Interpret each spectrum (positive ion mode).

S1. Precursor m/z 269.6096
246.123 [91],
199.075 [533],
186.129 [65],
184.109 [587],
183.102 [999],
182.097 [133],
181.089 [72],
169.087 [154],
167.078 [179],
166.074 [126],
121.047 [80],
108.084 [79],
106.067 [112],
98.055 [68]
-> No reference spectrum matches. Formula: undetermined. RT = 3.9 min

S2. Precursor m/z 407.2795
371.258 [428] (C24H35O3+ loss of 2 H2O),
353.245 [999],
335.235 [453],
253.194 [444],
199.148 [415] (C15H19+),
185.132 [406] (C14H17+),
183.115 [385],
173.132 [376] (C13H17+),
161.132 [364] (C12H17+),
159.116 [584] (C12H15+),
157.101 [751] (C12H13+),
147.117 [512] (C11H15+),
145.100 [401],
133.101 [663] (C10H13+)
-> Ion C24H39O5+, likely [M+H]+ of C24H38O5; structure open. Class: Steroids and steroid derivatives. (p = 0.85). RT = 4.2 min

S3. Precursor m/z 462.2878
342.160 [76],
277.218 [161] (C18H29O2+ loss of C5H15NO4S),
197.118 [112] (C11H17O3+),
183.105 [400],
161.136 [107] (C9H21S+),
156.075 [96],
152.053 [79] (C8H10NS+),
151.061 [114],
150.058 [944] (C5H12NO2S+),
136.078 [72] (C5H14NOS+),
133.032 [999] (C5H9O2S+),
125.096 [239] (C8H13O+),
104.054 [425] (C4H10NS+),
102.055 [210] (C4H8NO2+)
-> Best ion formula, uncertain: C23H44NO6S+. A better scan would help confirm this. (p = 0.75). RT = 3.9 min

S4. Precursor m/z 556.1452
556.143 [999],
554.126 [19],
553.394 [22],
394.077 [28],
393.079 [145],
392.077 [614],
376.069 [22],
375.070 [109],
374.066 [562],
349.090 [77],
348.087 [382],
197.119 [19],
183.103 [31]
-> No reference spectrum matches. Candidate ion formulas, none certain: C20H31NO15P+ (89% of fragment height); C25H27NNaO12+ (89% of fragment height); C27H26NO12+ (84% of fragment height). RT = 3.6 min

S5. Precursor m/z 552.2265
263.059 [39],
198.122 [146],
197.118 [999] (C11H17O3+),
196.112 [106] (C14H14N+)
-> Best ion formula, uncertain: C23H38NO14+. A better scan would help confirm this. (p = 0.65). RT = 4.1 min

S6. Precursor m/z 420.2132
307.129 [112] (C15H19N2O5+ loss of C6H11NO),
259.180 [177] (C16H23N2O+ loss of C5H7NO5),
188.143 [49] (C13H18N+),
180.101 [41],
147.099 [99],
146.097 [999] (C10H12N+),
129.070 [31],
112.112 [154] (C7H14N+)
-> Best ion formula, uncertain: C21H30N3O6+. (p = 0.52). RT = 3.5 min

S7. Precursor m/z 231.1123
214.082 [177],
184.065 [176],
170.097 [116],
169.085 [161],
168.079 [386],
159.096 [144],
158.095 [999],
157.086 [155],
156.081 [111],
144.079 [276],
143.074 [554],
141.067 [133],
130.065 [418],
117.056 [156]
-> The ion is C13H15N2O2+. A better scan would help confirm this. RT = 2.2 min

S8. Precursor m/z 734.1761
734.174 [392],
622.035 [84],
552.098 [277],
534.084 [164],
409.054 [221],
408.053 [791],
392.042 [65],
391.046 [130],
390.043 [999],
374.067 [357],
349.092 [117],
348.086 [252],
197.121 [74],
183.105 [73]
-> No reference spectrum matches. Candidate ion formulas, none certain: C36H32NO16+ (94% of fragment height). RT = 3.6 min

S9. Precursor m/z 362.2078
263.138 [56],
248.144 [77] (C18H18N+ loss of CH10N2O4),
247.144 [496] (C14H19N2O2+ loss of C5H9NO2),
230.121 [144],
202.124 [147] (C13H16NO+ loss of C6H12N2O3),
201.140 [268] (C13H17N2+ loss of C6H11NO4),
131.049 [56] (C9H7O+),
121.085 [76],
120.081 [999] (C8H10N+),
116.070 [346] (C5H10NO2+),
114.056 [40] (C5H8NO2+),
105.032 [31],
103.056 [42] (C8H7+),
100.077 [112] (C5H10NO+)
-> [M+H]+ of C19H27N3O4; a weak lead is Val-Phe-Pro, CC(C)C(N)C(=O)NC(Cc1ccccc1)C(=O)N1CCCC1C(=O)O or something close to it. Class: Carboxylic acids and derivatives. (p = 0.52). RT = 2.9 min.
Candidates for C19H27N3O4 [M+H]+, with the chance of each: Val-Phe-Pro, CC(C)C(N)C(=O)NC(Cc1ccccc1)C(=O)N1CCCC1C(=O)O 0.07; Phe-Val-Pro, CC(C)C(NC(=O)C(N)Cc1ccccc1)C(=O)N1CCCC1C(=O)O 0.05; something else 0.88

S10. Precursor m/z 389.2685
371.259 [350] (C24H35O3+ loss of H2O),
354.252 [275],
353.248 [999] (C24H33O2+ loss of 2 H2O),
335.235 [264],
225.165 [426] (C17H21+ loss of C7H16O4),
211.149 [350] (C16H19+ loss of C8H18O4),
197.132 [340] (C15H17+ loss of C9H20O4),
185.132 [275] (C14H17+),
183.109 [234],
159.117 [512] (C12H15+),
157.101 [395] (C12H13+),
145.101 [309] (C11H13+),
143.086 [255] (C11H11+),
133.101 [267] (C10H13+)
-> The ion is C24H37O4+. Class: Steroids and steroid derivatives. A better scan would help confirm this. (p = 0.97). RT = 4.3 min

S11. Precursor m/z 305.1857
246.148 [46],
230.120 [32],
228.138 [56] (C15H18NO+ loss of C2H7NO2),
198.122 [158],
197.117 [999] (C11H17O3+ loss of C6H8N2),
196.112 [112] (C14H14N+ loss of C3H11NO3),
184.105 [35],
183.102 [193] (C10H15O3+ loss of C7H10N2),
182.096 [85],
181.085 [39],
146.060 [31],
120.080 [56] (C8H10N+ loss of C9H15NO3)
-> Best ion formula, uncertain: C17H25N2O3+. A better scan would help confirm this. (p = 0.65). RT = 3.6 min

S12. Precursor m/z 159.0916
146.059 [72],
142.065 [153] (C10H8N+ loss of NH3),
141.957 [66],
140.049 [161],
133.085 [116],
132.111 [83],
132.080 [637] (C9H10N+ loss of HCN),
131.068 [249],
130.064 [999] (C9H8N+ loss of CH3N),
118.066 [79] (C8H8N+ loss of C2H3N),
117.057 [972],
116.048 [125],
115.053 [627],
105.075 [90]
-> Ion C10H11N2+, likely [M+H]+ of C10H10N2; structure open. Class: Indoles and derivatives. A better scan would help confirm this. (p = 0.88). RT = 0.9 min.
Candidates for C10H10N2 [M+H]+, with the chance of each: 1,2,3,4-tetrahydropyrrolo[2,3-b]indole, c1ccc2c3c([nH]c2c1)NCC3 0.35; 3-(aziridin-2-yl)-1H-indole, c1ccc2c(C3CN3)c[nH]c2c1 0.13; 2-(1H-indol-3-yl)ethanimine, N=CCc1c[nH]c2ccccc12 0.07; something else 0.45

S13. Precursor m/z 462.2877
197.119 [132] (C11H17O3+),
189.116 [62],
184.105 [76],
183.101 [780] (C10H15O3+),
182.095 [53],
161.134 [37],
151.062 [80],
150.058 [999] (C5H12NO2S+),
134.035 [68],
133.032 [849] (C5H9O2S+),
125.096 [121] (C8H13O+),
120.081 [63] (C8H10N+),
104.053 [307] (C4H10NS+),
102.056 [103] (C4H8NO2+)
-> Best ion formula, uncertain: C23H44NO6S+. A better scan would help confirm this. (p = 0.78). RT = 3.9 min

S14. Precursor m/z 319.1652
231.147 [49],
197.119 [127] (C11H17O3+ loss of C6H6N2O),
195.085 [80],
194.080 [652] (C10H12NO3+ loss of C7H11NO),
183.102 [87] (C10H15O3+ loss of C7H8N2O),
176.071 [167] (C10H10NO2+ loss of C7H13NO2),
167.089 [79],
166.086 [622] (C9H12NO2+ loss of C8H11NO2),
149.080 [125],
148.076 [999] (C9H10NO+ loss of C8H13NO3),
135.067 [73],
134.060 [243] (C8H8NO+ loss of C9H15NO3),
124.075 [48] (C7H10NO+ loss of C10H13NO3),
106.066 [77] (C7H8N+)
-> Ion C17H23N2O4+, likely [M+H]+ of C17H22N2O4; structure open. (p = 0.87). RT = 3.8 min

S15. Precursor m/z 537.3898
537.388 [999] (C30H53N2O6+ (precursor)),
535.372 [799],
520.386 [200],
519.381 [561] (C30H51N2O5+ loss of H2O),
517.364 [394],
502.370 [197],
501.368 [607] (C30H49N2O4+ loss of 2 H2O),
483.356 [199],
337.255 [239],
183.104 [214],
147.113 [713] (C6H15N2O2+),
130.087 [568] (C6H12NO2+),
129.102 [553] (C6H13N2O+),
84.080 [205] (C5H10N+)
-> Ion C30H53N2O6+, likely [M+H]+ of C30H52N2O6; structure open. Class: Steroids and steroid derivatives. (p = 0.91). RT = 4.0 min

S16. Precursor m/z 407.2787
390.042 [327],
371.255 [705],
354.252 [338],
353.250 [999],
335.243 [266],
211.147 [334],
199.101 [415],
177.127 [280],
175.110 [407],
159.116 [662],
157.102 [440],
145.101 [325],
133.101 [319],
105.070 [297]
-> Best ion formula, uncertain: C24H39O5+. RT = 3.9 min

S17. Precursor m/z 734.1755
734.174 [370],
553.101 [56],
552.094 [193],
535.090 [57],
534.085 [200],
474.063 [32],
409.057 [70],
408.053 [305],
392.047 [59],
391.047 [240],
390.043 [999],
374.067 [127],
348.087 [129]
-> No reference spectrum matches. Candidate ion formulas, none certain: C36H32NO16+ (98% of fragment height). RT = 3.6 min

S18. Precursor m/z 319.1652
228.139 [76] (C15H18NO+ loss of C2H5NO3),
198.122 [106],
197.118 [483] (C11H17O3+ loss of C6H6N2O),
196.112 [97] (C14H14N+ loss of C3H9NO4),
194.082 [509] (C10H12NO3+ loss of C7H11NO),
183.101 [105] (C10H15O3+ loss of C7H8N2O),
177.076 [80],
176.070 [158],
166.087 [574] (C9H12NO2+ loss of C8H11NO2),
149.081 [193],
148.075 [999] (C9H10NO+ loss of C8H13NO3),
134.061 [209] (C8H8NO+ loss of C9H15NO3),
132.080 [81] (C9H10N+ loss of C8H13NO4),
106.065 [73] (C7H8N+)
-> Ion C17H23N2O4+, likely [M+H]+ of C17H22N2O4; structure open. (p = 0.83). RT = 3.8 min

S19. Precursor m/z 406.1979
307.130 [243] (C15H19N2O5+ loss of C5H9NO),
283.112 [39],
282.123 [166],
246.163 [51],
245.166 [236] (C15H21N2O+ loss of C5H7NO5),
237.126 [36],
219.114 [83] (C12H15N2O2+ loss of C8H13NO4),
193.098 [153] (C10H13N2O2+),
185.088 [52],
166.088 [58] (C9H12NO2+),
148.076 [40],
147.099 [99],
146.097 [999] (C10H12N+),
98.097 [104] (C6H12N+)
-> Ion C20H28N3O6+, likely [M+H]+ of C20H27N3O6; structure open. A better scan would help confirm this. (p = 0.71). RT = 3.2 min.
Candidates for C20H27N3O6 [M+H]+, with the chance of each: Febarbamate, CCCCOCC(CN1C(=O)NC(=O)C(CC)(c2ccccc2)C1=O)OC(N)=O 0.30; something else 0.70

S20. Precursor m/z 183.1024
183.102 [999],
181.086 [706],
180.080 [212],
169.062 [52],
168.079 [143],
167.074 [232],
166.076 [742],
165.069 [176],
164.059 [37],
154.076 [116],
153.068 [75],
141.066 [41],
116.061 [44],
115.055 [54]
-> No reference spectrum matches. Formula: undetermined. Neutral losses: NH3 to 166.076. RT = 4.2 min

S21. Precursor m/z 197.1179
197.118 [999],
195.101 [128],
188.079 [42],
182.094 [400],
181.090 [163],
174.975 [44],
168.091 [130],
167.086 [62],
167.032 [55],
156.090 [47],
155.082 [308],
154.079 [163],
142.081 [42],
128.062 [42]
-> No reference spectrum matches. Formula: undetermined. RT = 3.6 min

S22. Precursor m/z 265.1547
245.026 [58],
229.079 [40],
228.179 [36],
209.018 [36],
171.061 [40],
168.045 [40],
166.069 [35],
162.897 [31],
131.007 [46],
121.086 [117],
120.081 [999] (C8H10N+ loss of C6H11NO3),
107.048 [59],
103.054 [183] (C8H7+ loss of C6H14N2O3),
93.072 [112]
-> Ion C14H21N2O3+, likely [M+H]+ of C14H20N2O3; structure open. A better scan would help confirm this. (p = 0.90). RT = 1.3 min

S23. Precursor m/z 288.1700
230.098 [81],
229.097 [343] (C13H13N2O2+ loss of C3H9N),
184.091 [201],
183.092 [749] (C12H11N2+ loss of C4H11NO2),
169.081 [174],
168.081 [609] (C12H10N+ loss of C4H12N2O2),
167.075 [97],
159.105 [52],
157.085 [166],
156.081 [999] (C11H10N+ loss of C5H12N2O2),
155.075 [52],
144.083 [73],
129.069 [239] (C10H9+ loss of C6H13N3O2),
115.052 [66]
-> Best ion formula, uncertain: C16H22N3O2+. (p = 0.62). RT = 2.0 min

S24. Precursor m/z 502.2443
198.121 [133],
197.118 [999] (C11H17O3+),
196.112 [101] (C14H14N+)
-> Best ion formula, uncertain: C27H36NO8+. A better scan would help confirm this. (p = 0.67). RT = 4.1 min

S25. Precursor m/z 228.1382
228.138 [36] (C15H18NO+ (precursor)),
215.121 [47],
214.120 [383],
213.114 [999],
212.108 [317] (C14H14NO+ loss of CH4),
197.117 [200],
196.111 [659] (C14H14N+ loss of CH4O),
185.118 [55],
184.112 [277] (C13H14N+ loss of C2H4O),
183.104 [34],
169.089 [106],
155.085 [35],
107.074 [41]
-> Ion C15H18NO+, likely [M+H]+ of C15H17NO; structure open. (p = 0.82). RT = 3.3 min

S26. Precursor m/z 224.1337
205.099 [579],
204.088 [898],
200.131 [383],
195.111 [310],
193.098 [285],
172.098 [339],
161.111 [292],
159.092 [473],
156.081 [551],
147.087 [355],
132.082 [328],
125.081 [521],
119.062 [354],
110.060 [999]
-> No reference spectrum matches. Formula: undetermined. RT = 3.1 min

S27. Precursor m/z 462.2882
390.090 [93],
283.066 [72],
197.117 [440] (C11H17O3+),
196.114 [67] (C14H14N+),
193.096 [81],
184.107 [161],
183.102 [999] (C10H15O3+),
181.079 [68],
157.100 [78],
156.080 [72] (C11H10N+),
150.057 [363],
147.081 [72] (C10H11O+),
133.030 [310],
104.053 [198] (C4H10NS+)
-> Best ion formula, uncertain: C23H44NO6S+. A better scan would help confirm this. (p = 0.75). RT = 3.8 min

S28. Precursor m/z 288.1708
230.099 [60],
229.097 [233] (C13H13N2O2+ loss of C3H9N),
185.106 [66],
184.096 [85],
183.091 [711] (C12H11N2+ loss of C4H11NO2),
169.079 [99],
168.080 [271] (C12H10N+ loss of C4H12N2O2),
167.072 [67],
158.093 [62] (C6H12N3O2+ loss of C10H10),
157.086 [153],
156.081 [999] (C11H10N+ loss of C5H12N2O2),
155.074 [48],
144.081 [57] (C10H10N+ loss of C6H12N2O2),
129.069 [89]
-> Best ion formula, uncertain: C16H22N3O2+. (p = 0.62). RT = 2.6 min

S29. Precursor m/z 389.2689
371.258 [702] (C24H35O3+ loss of H2O),
353.248 [999] (C24H33O2+ loss of 2 H2O),
335.237 [347] (C24H31O+ loss of 3 H2O),
252.189 [290],
229.157 [295],
225.163 [410] (C17H21+ loss of C7H16O4),
211.146 [654],
201.168 [299],
199.150 [335] (C15H19+ loss of C9H18O4),
183.100 [393],
171.113 [380],
157.102 [461] (C12H13+),
145.102 [473] (C11H13+),
119.088 [289]
-> [M+H-2H2O]+ of C24H40O6; a weak lead is 2b-Hydroxycholate, CC(CCC(=O)O)C1CCC2C3C(O)CC4CC(O)C(O)CC4(C)C3CC(O)C12C or something close to it. Class: Steroids and steroid derivatives. (p = 0.60). RT = 4.0 min

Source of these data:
Source: Mus musculus
Instrument: impact
Sample: health: healthy; material: caecum tissue; method: C18 RP-UHPLC, Bruker Maxis Impact, positive ESI; extract: methanol-water (1:1)
Dataset: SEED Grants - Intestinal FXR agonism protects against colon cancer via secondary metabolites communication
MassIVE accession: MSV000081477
